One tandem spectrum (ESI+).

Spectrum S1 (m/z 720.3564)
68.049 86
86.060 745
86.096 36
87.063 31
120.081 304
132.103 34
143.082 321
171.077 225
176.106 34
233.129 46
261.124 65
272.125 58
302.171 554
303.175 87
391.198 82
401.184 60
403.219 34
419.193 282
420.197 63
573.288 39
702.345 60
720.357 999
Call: Fragments with one fitting formula: 120.081 C8H10N+, 86.060 C4H8NO+, 68.049 C4H6N+. No formula scored well. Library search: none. Elutes at 8.0 min.

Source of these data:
The study covers: Alphaproteobacteria, Gammaproteobacteria, Epsilonproteobacteria, Rubrobacteridae
Mass spectrometer: maXis
Material: bacterial cells
Method: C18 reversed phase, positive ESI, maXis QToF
Extract: acetone extract of biomass
Project: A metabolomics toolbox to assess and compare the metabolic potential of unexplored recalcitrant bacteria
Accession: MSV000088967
